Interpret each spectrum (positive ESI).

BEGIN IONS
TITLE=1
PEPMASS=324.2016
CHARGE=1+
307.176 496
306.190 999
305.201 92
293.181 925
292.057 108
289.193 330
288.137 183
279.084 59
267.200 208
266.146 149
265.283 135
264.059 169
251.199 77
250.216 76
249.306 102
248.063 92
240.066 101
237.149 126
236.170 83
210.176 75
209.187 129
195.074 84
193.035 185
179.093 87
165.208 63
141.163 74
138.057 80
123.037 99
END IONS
Formula candidates: C14H30NO7+ (37% of fragment height). If right, neutral C14H29NO7, [M+H]+. Neutral losses: NH3 to 307.176, H2O to 306.190. Fragments with one fitting formula: 141.163 C10H21+. Retention time: 4.0 min.

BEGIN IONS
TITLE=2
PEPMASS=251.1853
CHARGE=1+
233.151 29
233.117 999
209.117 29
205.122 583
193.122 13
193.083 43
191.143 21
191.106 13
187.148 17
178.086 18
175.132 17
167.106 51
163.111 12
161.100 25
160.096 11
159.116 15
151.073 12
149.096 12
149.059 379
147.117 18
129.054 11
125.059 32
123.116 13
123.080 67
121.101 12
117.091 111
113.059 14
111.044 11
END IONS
Best ion formula, uncertain: C12H27O5+. Much of the strong signal is not assigned to this ion. Retention time: 4.2 min.

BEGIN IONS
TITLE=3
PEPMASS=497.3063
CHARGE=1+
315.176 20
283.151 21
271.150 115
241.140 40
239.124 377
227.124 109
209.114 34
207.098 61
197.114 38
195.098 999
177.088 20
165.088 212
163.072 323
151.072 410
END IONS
Formula candidates: C25H46NaO8+ (100% of fragment height). Retention time: 4.6 min.

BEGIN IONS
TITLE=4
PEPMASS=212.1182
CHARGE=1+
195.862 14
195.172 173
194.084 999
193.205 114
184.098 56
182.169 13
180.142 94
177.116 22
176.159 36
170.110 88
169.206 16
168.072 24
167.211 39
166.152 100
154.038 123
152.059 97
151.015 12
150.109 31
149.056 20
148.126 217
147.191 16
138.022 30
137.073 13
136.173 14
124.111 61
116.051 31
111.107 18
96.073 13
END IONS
Best ion formula, uncertain: C13H14N3+. (p = 0.68). Retention time: 4.7 min.
Ranked candidates for C13H13N3 [M+H]+: Varenicline, c1cnc2cc3c(cc2n1)C1CNCC3C1 12%; not listed 88%

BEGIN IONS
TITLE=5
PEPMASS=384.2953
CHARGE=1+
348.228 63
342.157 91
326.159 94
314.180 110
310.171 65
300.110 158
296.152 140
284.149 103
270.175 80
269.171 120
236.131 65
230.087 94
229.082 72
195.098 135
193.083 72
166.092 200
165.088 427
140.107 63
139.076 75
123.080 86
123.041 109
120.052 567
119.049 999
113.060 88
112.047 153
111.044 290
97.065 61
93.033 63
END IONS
Fragments with one fitting formula: 140.107 C8H14NO+. Retention time: 5.8 min.

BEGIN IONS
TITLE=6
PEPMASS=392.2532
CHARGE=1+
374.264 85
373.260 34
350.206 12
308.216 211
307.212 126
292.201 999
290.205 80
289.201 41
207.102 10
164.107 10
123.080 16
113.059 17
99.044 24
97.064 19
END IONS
Formula candidates: C21H34N3O4+ (74% of fragment height). Retention time: 6.3 min.

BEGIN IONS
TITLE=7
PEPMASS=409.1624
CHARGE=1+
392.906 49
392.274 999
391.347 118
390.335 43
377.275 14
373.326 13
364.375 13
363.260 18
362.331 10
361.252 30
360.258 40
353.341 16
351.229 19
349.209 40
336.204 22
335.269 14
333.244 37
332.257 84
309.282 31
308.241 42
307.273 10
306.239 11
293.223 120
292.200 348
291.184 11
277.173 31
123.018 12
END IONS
Best ion formula, uncertain: C22H26NaO6+. This ion alone may not settle the call. Much of the strong signal is not assigned to this ion. Retention time: 6.4 min.

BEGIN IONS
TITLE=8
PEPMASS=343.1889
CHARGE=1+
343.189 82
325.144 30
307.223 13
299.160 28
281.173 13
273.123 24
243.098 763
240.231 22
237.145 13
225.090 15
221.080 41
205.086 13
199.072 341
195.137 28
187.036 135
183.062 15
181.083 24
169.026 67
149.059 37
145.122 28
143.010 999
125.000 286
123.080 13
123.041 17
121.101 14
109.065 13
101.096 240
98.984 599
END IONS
Assigned ions: 243.098 C8H20O6P+, 199.072 C6H16O5P+, 143.010 C2H8O5P+, 125.000 C2H6O4P+, 101.096 C6H13O+, 98.984 H4O4P+. Tentatively bis(2-butoxyethyl) 2-hydroxyethyl phosphate, CCCCOCCOP(=O)(OCCO)OCCOCCCC or a related isomer (C14H31O7P, [M+H]+). Class: Organic phosphoric acids and derivatives. (p = 0.52). Retention time: 6.9 min.
Ranked candidates for C14H31O7P [M+H]+: bis(2-butoxyethyl) 2-hydroxyethyl phosphate, CCCCOCCOP(=O)(OCCO)OCCOCCCC 37%; CCCCOCCOCCOP(=O)(O)OCCOCCCC (in silico) 5%; not listed 58%

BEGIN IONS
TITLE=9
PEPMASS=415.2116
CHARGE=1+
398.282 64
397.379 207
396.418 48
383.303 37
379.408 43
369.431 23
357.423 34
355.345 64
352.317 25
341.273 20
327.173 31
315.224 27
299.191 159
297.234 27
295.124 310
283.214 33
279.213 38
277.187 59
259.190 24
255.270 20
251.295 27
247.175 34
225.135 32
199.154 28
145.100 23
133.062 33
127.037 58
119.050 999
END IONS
Best ion formula, uncertain: C24H31O6+. (p = 0.57). Retention time: 8.7 min.

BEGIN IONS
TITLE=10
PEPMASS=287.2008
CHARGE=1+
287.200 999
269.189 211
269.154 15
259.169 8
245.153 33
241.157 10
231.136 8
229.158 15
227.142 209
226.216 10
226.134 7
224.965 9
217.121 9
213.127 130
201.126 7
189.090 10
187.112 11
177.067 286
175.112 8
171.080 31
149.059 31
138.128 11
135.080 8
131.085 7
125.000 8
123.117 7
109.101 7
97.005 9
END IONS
Fragment formulas: 269.189 C19H25O+, 227.142 C16H19O+. C19H27O2+; most likely C19H26O2 as [M+H]+. No structure assigned. (p = 0.89). Retention time: 11.2 min.

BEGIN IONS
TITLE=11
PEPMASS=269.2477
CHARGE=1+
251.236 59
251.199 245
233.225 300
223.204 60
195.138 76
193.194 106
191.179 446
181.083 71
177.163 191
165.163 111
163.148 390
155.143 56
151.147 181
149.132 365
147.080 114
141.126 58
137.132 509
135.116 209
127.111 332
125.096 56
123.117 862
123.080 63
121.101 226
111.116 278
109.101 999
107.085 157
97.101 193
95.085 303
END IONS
Main product ions: 137.132 C10H17+, 123.117 C9H15+, 109.101 C8H13+. C17H33O2+; most likely C17H32O2 as [M+H]+. No structure assigned. (p = 0.85). Retention time: 12.6 min.

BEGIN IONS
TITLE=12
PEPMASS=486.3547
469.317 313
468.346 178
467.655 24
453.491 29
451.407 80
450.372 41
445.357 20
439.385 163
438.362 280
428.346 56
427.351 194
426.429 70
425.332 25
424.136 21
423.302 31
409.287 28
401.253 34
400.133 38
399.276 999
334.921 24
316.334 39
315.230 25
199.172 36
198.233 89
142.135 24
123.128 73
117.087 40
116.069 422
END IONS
Formula candidates: C25H48N3O6+ (55% of fragment height). Neutral losses: H2O to 468.346. Fragments with one fitting formula: 116.069 C5H10NO2+. Retention time: 14.5 min.

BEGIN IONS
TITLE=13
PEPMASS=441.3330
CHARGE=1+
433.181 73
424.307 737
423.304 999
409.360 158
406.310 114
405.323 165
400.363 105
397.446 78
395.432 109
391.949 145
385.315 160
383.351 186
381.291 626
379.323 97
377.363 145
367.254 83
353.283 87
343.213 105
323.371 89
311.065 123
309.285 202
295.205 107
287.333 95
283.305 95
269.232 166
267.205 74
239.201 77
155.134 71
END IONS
Best ion formula, uncertain: C24H45N2O5+. This ion alone may not settle the call. Retention time: 14.9 min.

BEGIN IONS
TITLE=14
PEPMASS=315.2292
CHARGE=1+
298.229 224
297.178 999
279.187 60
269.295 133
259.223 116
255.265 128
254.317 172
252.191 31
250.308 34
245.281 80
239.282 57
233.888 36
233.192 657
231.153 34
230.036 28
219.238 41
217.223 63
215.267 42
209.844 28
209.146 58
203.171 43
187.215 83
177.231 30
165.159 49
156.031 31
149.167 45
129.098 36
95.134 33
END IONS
Best ion formula, uncertain: C19H32NaO2+. This ion alone may not settle the call. Retention time: 16.7 min.

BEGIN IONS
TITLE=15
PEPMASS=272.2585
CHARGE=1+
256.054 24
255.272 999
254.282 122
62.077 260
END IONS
Composition C16H34NO2+; not identified further. Much of the strong signal is not assigned to this ion. Retention time: 17.7 min.

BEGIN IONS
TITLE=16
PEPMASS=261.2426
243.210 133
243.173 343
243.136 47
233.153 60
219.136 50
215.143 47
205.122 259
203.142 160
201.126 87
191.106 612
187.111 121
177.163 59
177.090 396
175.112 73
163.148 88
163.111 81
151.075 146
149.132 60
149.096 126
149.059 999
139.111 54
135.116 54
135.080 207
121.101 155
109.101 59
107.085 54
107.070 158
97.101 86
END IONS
Fragments with one fitting formula: 107.070 C4H11O3+. Retention time: 18.0 min.

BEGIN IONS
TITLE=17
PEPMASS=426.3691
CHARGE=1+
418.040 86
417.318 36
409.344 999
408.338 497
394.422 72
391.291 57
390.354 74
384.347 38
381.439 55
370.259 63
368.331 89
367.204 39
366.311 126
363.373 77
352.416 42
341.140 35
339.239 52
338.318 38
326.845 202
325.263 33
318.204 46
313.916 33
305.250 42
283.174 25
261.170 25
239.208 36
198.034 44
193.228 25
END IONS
Formula candidates: C29H48NO+ (35% of fragment height). Neutral losses: NH3 to 409.344. Retention time: 18.7 min.

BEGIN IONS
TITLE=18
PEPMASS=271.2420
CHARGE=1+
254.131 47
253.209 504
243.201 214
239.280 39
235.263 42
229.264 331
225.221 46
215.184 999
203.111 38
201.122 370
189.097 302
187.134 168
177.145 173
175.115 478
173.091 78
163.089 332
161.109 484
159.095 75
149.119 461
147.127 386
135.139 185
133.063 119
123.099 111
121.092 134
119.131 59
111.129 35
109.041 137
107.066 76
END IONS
Composition C20H31+; not identified further. This ion alone may not settle the call. Much of the strong signal is not assigned to this ion. Retention time: 18.9 min.

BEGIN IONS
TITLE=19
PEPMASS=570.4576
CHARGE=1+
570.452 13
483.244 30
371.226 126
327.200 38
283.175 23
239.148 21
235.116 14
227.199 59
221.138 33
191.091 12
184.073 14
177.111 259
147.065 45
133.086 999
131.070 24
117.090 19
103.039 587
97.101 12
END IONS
Peaks explained: 133.086 C6H13O3+, 103.039 C4H7O3+. C29H64NO9+; most likely C29H60O9 as [M+NH4]+. No structure assigned. Class: Organooxygen compounds. (p = 0.87). Retention time: 20.1 min.
Ranked candidates for C29H60O9 [M+NH4]+: CCCCCCCCCCCC(C)OCCOCCOCCOCCOCCOCCOCCOCCO 27%; CCCCCCCCCCCCCOCCOCCOCCOCCOCCOCCOCCOCCO 18%; not listed 55%

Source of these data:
Organism or sample type: Homo sapiens
MS platform: LTQ Orbitrap Velos
Study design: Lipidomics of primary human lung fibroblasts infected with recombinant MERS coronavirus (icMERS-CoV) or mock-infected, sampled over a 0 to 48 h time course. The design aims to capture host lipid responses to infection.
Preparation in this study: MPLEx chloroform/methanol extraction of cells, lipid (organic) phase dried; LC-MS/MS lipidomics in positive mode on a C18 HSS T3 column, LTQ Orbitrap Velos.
This injection: method: lipidomics LC-MS/MS, HSST3 column, positive mode; time: 48 h; treatment: icMERS-CoV infection; material: primary lung fibroblasts
Dataset: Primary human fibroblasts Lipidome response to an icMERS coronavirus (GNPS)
